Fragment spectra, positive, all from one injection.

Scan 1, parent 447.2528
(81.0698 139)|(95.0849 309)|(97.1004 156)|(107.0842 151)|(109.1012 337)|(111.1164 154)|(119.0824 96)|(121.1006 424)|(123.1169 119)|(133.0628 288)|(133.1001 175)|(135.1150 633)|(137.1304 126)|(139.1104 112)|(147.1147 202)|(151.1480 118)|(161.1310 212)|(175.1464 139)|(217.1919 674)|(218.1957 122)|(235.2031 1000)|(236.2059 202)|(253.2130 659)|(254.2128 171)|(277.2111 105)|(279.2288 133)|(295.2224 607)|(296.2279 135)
By mass alone: 151.1480 C11H19+, 123.1169 C9H15+, 121.1006 C9H13+, 111.1164 C8H15+, 109.1012 C8H13+, 97.1004 C7H13+, 95.0849 C7H11+, 81.0698 C6H9+. No formula scored well. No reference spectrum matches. RT 362 s.

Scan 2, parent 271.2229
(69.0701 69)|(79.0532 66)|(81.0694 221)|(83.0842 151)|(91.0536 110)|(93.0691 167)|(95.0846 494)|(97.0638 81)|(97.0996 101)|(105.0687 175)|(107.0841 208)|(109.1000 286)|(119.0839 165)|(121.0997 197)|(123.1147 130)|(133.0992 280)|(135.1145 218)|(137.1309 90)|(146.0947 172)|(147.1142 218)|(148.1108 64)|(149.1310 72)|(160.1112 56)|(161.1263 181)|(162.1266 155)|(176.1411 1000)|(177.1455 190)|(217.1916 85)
By mass alone: 69.0701 C5H9+. No formula scored well. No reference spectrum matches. RT 320 s.

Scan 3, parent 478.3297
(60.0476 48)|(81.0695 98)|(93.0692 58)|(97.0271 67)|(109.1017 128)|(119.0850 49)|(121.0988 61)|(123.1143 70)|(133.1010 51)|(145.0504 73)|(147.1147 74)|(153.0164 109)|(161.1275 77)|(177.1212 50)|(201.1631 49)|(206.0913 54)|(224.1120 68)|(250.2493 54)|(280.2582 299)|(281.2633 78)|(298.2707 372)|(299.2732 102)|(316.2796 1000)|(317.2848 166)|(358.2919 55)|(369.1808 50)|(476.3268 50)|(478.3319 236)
By mass alone: 133.1010 C10H13+, 109.1017 C8H13+, 93.0692 C7H9+, 81.0695 C6H9+. No formula scored well. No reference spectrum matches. RT 352 s.

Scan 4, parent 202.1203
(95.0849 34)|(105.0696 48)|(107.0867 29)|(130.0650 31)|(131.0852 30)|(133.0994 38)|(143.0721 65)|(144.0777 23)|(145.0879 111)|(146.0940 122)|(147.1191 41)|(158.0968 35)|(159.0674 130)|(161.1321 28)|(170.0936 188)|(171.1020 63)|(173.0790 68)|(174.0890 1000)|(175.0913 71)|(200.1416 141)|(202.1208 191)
Losses from the precursor: C2H4 to 174.0890, CH4O to 170.0936. By mass alone: 171.1020 C9H15O3+. No formula scored well. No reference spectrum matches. RT 326 s.

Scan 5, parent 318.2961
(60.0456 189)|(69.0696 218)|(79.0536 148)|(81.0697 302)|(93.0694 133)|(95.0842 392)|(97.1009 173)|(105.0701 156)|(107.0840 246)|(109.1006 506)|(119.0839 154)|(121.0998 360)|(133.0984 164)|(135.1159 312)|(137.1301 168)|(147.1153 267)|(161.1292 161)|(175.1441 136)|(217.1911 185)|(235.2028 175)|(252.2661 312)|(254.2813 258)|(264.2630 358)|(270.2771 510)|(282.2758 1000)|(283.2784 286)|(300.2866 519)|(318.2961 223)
Losses from the precursor: 2 H2O to 282.2758, 3 H2O to 264.2630. By mass alone: 109.1006 C8H13+, 105.0701 C8H9+, 97.1009 C7H13+, 93.0694 C7H9+, 81.0697 C6H9+, 79.0536 C6H7+, 69.0696 C5H9+. No formula scored well. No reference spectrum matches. RT 388 s.

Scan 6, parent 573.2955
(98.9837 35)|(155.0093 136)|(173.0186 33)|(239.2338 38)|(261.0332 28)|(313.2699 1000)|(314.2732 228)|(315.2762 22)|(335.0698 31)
Tentative composition C30H47NaO7P+. Another ion of the same compound would help confirm this. Much of the strong signal is not assigned to this ion. RT 406 s.

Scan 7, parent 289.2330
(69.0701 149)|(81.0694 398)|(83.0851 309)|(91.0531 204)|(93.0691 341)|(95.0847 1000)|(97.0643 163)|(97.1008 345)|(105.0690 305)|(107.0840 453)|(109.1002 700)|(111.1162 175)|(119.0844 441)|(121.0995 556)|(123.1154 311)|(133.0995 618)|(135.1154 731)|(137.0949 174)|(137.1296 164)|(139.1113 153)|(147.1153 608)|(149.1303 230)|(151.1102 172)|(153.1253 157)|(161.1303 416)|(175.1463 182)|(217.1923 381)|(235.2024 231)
By mass alone: 83.0851 C6H11+, 81.0694 C6H9+, 69.0701 C5H9+. No formula scored well. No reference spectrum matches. RT 320 s.

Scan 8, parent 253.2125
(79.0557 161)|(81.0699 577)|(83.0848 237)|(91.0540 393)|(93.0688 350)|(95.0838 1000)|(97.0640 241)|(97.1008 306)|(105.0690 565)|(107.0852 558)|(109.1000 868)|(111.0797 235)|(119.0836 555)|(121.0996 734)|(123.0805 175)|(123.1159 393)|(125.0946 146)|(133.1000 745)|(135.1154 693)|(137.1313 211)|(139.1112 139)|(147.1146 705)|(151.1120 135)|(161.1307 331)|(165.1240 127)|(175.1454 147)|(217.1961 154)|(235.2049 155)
No formula scored well. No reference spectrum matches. RT 318 s.

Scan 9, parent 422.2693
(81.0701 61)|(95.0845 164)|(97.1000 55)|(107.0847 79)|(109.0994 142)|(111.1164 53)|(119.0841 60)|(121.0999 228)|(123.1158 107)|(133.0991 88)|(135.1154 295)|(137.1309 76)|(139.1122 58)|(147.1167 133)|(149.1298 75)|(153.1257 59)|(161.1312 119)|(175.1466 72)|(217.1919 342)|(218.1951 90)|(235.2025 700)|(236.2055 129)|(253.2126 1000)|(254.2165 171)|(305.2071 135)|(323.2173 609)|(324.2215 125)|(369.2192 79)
By mass alone: 147.1167 C11H15+, 139.1122 C9H15O+, 111.1164 C8H15+, 107.0847 C8H11+, 81.0701 C6H9+. No formula scored well. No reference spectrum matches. RT 324 s.

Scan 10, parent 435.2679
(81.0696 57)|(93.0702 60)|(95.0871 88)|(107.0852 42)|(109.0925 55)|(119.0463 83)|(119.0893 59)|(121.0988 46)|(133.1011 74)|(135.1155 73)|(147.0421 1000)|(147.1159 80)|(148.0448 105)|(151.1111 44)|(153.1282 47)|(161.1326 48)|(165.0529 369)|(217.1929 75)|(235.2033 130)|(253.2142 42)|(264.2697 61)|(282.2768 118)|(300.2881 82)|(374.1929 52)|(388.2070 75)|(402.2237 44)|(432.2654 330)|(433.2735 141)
By mass alone: 147.1159 C11H15+, 133.1011 C10H13+, 93.0702 C7H9+, 81.0696 C6H9+. No formula scored well. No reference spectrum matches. RT 389 s.

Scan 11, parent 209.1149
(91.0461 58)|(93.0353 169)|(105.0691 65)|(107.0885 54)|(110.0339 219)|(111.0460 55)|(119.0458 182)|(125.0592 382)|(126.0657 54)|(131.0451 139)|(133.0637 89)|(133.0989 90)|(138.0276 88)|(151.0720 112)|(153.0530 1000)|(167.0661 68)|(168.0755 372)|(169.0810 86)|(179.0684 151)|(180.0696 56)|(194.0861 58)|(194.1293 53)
Losses from the precursor: C4H8 to 153.0530. By mass alone: 126.0657 C5H8N3O+, 110.0339 C4H4N3O+, 105.0691 C8H9+. No formula scored well. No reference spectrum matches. RT 351 s.

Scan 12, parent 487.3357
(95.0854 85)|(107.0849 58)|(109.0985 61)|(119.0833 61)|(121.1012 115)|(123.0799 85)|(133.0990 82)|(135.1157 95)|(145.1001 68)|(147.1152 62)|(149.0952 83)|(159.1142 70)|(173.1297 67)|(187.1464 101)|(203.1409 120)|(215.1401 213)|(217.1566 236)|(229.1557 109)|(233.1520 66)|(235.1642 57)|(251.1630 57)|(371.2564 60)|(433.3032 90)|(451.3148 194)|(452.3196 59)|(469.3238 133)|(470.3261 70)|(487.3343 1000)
Losses from the precursor: H2O to 469.3238, 2 H2O to 451.3148, 3 H2O to 433.3032. By mass alone: 121.1012 C9H13+, 107.0849 C8H11+, 95.0854 C7H11+. No formula scored well. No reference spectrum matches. RT 382 s.

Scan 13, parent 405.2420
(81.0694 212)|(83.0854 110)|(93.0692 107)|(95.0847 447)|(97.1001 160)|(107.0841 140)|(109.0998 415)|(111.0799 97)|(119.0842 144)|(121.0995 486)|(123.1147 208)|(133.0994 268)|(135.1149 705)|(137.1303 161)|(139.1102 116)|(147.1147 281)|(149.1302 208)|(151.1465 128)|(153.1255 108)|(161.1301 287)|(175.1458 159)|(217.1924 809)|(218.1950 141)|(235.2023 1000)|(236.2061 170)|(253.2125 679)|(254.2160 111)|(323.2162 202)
By mass alone: 97.1001 C7H13+, 95.0847 C7H11+, 93.0692 C7H9+, 83.0854 C6H11+, 81.0694 C6H9+. No formula scored well. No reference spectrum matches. RT 321 s.

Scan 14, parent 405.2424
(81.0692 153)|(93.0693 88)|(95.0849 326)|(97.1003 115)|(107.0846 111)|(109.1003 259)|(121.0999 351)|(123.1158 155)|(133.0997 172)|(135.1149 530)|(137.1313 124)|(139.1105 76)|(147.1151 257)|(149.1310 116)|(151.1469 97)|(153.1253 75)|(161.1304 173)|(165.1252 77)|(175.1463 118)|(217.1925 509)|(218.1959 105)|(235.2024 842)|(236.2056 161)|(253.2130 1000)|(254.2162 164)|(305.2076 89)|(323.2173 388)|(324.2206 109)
By mass alone: 109.1003 C8H13+, 107.0846 C8H11+, 97.1003 C7H13+, 95.0849 C7H11+, 93.0693 C7H9+, 81.0692 C6H9+. No formula scored well. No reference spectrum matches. RT 323 s.

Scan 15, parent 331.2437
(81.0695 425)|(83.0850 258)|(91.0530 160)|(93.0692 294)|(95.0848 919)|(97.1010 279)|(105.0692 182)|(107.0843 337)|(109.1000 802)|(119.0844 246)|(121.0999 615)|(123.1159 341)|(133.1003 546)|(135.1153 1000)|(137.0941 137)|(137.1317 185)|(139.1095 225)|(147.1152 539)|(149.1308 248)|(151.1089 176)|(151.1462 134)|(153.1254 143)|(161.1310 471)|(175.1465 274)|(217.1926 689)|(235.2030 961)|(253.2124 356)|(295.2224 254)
Losses from the precursor: 2 H2O to 295.2224. By mass alone: 137.1317 C10H17+, 133.1003 C10H13+, 123.1159 C9H15+, 105.0692 C8H9+, 97.1010 C7H13+, 95.0848 C7H11+, 93.0692 C7H9+, 83.0850 C6H11+, 81.0695 C6H9+. No formula scored well. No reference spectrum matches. RT 373 s.

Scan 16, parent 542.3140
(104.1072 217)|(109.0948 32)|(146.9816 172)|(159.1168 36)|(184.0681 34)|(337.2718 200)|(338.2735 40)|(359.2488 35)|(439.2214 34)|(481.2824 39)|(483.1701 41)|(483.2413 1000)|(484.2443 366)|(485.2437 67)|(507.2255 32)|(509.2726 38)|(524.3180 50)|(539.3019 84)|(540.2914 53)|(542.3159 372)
Losses from the precursor: C3H9N to 483.2413. By mass alone: 104.1072 C5H14NO+. Possible markers: 104.1072 (choline). No formula scored well. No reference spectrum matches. RT 411 s.

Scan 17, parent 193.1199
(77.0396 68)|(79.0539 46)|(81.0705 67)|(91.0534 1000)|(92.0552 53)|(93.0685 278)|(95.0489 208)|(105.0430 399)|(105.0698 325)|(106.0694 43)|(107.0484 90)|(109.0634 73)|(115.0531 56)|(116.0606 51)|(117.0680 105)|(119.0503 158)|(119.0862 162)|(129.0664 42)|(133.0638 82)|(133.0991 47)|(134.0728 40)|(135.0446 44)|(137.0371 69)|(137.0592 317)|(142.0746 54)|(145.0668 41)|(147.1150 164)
Losses from the precursor: CH2O2 to 147.1150. By mass alone: 119.0862 C9H11+, 91.0534 C7H7+, 81.0705 C6H9+. Possible markers: 91.0534 (benzyl or tropylium). No formula scored well. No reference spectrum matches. RT 356 s.

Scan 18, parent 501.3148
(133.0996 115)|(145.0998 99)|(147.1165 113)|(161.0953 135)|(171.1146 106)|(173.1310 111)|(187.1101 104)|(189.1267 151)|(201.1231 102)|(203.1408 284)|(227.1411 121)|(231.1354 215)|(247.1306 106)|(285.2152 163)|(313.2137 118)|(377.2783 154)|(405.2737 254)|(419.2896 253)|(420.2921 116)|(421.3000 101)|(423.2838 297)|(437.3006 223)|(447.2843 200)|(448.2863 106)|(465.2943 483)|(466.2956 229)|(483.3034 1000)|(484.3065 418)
Losses from the precursor: H2O to 483.3034, 2 H2O to 465.2943, 3 H2O to 447.2843. By mass alone: 147.1165 C11H15+. No formula scored well. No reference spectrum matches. RT 382 s.

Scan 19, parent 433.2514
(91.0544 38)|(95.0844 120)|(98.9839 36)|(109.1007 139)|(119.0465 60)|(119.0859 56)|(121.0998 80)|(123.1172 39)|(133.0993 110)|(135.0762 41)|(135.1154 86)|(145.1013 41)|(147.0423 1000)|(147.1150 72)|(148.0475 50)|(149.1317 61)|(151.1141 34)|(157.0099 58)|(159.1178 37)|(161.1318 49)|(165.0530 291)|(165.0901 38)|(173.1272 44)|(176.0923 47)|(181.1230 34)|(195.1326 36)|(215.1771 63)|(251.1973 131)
By mass alone: 149.1317 C11H17+, 119.0859 C9H11+, 109.1007 C8H13+. No formula scored well. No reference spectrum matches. RT 405 s.

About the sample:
Source given for the study: food metagenome
Instrument: maXis
Preparation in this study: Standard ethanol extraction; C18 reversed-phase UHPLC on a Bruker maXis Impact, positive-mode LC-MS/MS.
Material: sumac
Method: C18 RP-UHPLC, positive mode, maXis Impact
Extract: ethanol
Title: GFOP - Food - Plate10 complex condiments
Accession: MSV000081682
